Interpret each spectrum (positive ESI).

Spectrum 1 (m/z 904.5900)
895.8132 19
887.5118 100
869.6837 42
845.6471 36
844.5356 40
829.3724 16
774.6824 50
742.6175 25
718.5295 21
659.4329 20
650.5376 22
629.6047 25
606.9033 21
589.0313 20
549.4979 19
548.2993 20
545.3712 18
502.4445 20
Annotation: Ion formula probably C47H87NO13P+. RT 1025 s.

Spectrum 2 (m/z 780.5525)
721.5641 15
720.5714 38
719.7126 5
596.5391 5 C40H70NO2+
184.0892 100
Annotation: Likely the lipid PC 36:5 (C44H78NO8P, [M+H]+). RT 1026 s.

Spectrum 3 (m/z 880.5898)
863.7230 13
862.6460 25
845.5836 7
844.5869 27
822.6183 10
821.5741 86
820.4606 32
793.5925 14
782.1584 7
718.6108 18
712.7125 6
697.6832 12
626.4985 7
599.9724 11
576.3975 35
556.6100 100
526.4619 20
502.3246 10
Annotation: Ion formula probably C45H87NO13P+. A better scan would help confirm this. RT 1035 s.

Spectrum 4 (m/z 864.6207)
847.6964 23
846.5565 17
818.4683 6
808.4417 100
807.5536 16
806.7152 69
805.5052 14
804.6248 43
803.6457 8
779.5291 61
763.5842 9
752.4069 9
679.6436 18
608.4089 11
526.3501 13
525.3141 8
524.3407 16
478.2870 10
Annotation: Ion formula probably C46H90NO11S+. A better scan would help confirm this. RT 1046 s.

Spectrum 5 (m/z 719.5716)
701.5505 19
595.4736 15
184.0157 100 C7H7NO3P+
Annotation: Tentatively the lipid SM 34:1;O3 (C39H79N2O7P, [M+H]+). A better scan would help confirm this. RT 1049 s.

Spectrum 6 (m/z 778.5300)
778.5345 25 precursor
719.4616 51 C39H69NaO8P+ (C3H9N lost)
595.4692 100
573.4868 30
146.9818 55 C2H5NaO4P+
Annotation: Ion formula probably C42H78NNaO8P+. Class: Glycerophospholipids. RT 1053 s.

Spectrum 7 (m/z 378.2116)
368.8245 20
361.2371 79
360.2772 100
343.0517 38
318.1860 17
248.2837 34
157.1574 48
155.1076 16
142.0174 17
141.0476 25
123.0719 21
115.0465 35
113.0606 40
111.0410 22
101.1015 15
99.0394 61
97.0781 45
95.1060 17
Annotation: Ion formula probably C17H32NO8+. A better scan would help confirm this. RT 1064 s.

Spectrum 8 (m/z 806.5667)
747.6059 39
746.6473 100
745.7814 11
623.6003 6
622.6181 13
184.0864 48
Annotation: Ion formula probably C46H81NO8P+. A better scan would help confirm this. Some main peaks are unassigned, so the spectrum may be mixed. RT 1067 s.

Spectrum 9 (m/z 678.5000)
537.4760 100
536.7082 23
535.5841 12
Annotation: Reads as inorganic or metal-containing ion. A better scan would help confirm this. RT 1085 s.

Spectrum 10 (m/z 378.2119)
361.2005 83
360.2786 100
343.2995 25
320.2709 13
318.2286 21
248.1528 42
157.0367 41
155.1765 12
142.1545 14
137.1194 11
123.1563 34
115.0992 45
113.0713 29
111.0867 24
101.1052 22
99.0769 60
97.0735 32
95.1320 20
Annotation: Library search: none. No confident formula. Low-mass fragments fit 113.0713 C5H9N2O+. RT 1089 s.

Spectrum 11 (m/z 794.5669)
735.4944 33 C42H72O8P+ (C3H9N lost)
734.5286 68
733.7087 9
653.6008 3
611.5233 4
610.5178 9
184.0527 100
Annotation: Ion formula probably C45H81NO8P+. RT 1090 s.

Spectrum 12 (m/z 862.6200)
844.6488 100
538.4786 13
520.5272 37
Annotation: Ion formula probably C46H88NO13+. A better scan would help confirm this. Some main peaks are unassigned, so the spectrum may be mixed. RT 1103 s.

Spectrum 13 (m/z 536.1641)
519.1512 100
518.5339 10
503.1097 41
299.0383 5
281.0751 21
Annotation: Reads as siloxane background ion. A better scan would help confirm this. RT 1121 s.

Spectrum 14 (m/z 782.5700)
782.5592 4 precursor
723.4842 6
722.4816 9
599.4918 9
598.4888 18
597.4832 3
576.5065 6
184.0732 100
146.9818 18 C2H5NaO4P+
Annotation: Ion formula probably C42H82NNaO8P+. Class: Glycerophospholipids. RT 1143 s.

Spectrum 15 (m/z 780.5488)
691.6606 6
597.4829 63
575.5013 42
572.6683 7
501.5661 7
466.9136 6
420.7518 6
362.7460 6
245.8133 6
243.0402 7
235.8251 7
232.1631 6
176.9818 6
171.1015 6 C9H15O3+
168.1008 6 C9H14NO2+
146.9816 100 C2H5NaO4P+
124.0258 5
96.1312 5
Annotation: Likely formula C42H80NO8P ([M+Na]+, ion C42H80NNaO8P+). Class: Glycerophospholipids. RT 1146 s.

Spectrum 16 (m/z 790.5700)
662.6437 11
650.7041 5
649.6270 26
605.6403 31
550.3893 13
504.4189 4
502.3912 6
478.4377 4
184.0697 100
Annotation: Ion formula probably C46H81NO7P+. RT 1151 s.

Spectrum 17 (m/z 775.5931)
775.5947 12 precursor
716.5212 31 C39H75NO8P+ (C3H9N lost)
592.5287 88 C37H70NO4+
570.5469 54 C35H72NO4+
474.2968 6 C24H45NO6P+
184.0733 4
146.9818 100
Annotation: Ion formula probably C42H84N2O8P+. A better scan would help confirm this. RT 1166 s.

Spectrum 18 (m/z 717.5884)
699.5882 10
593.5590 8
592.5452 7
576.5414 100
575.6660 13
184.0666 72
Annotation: Ion formula probably C40H82N2O6P+. RT 1168 s.

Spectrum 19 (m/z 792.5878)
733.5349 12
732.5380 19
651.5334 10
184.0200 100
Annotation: Ion formula probably C46H83NO7P+. Some main peaks are unassigned, so the spectrum may be mixed. RT 1170 s.

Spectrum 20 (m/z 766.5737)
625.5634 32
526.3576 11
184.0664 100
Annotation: Ion formula probably C44H81NO7P+. RT 1178 s.

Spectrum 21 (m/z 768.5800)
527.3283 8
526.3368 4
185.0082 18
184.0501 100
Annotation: Ion formula probably C44H81NO7P+. What was isolated is the M+2 isotope of that ion. RT 1181 s.

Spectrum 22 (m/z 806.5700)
806.5662 22 precursor
747.4927 44 C41H73NaO8P+ (C3H9N lost)
623.5006 100
601.5184 25 C39H69O4+
491.2526 3
184.0732 9
146.9817 45 C2H5NaO4P+
Annotation: Likely the lipid PC 36:3 (C44H82NO8P, [M+Na]+). RT 1183 s.

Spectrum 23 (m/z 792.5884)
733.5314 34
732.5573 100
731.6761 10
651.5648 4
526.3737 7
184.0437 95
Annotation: Ion formula probably C46H83NO7P+. A better scan would help confirm this. Some main peaks are unassigned, so the spectrum may be mixed. RT 1196 s.

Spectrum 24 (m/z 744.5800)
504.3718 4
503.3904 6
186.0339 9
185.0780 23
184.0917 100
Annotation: Ion formula probably C42H81NO7P+. What was isolated is the M+2 isotope of that ion. RT 1201 s.

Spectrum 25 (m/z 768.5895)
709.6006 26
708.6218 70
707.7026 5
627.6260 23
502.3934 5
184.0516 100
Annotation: Ion formula probably C44H83NO7P+. A better scan would help confirm this. RT 1216 s.

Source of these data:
Sample origin: Homo sapiens
Acquired on: LTQ Velos ETD
Study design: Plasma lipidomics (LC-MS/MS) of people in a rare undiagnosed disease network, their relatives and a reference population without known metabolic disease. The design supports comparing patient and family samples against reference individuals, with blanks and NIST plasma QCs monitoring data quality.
Method: LC-MS/MS lipidomics positive mode
Clinical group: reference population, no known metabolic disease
Material: blood plasma
Title: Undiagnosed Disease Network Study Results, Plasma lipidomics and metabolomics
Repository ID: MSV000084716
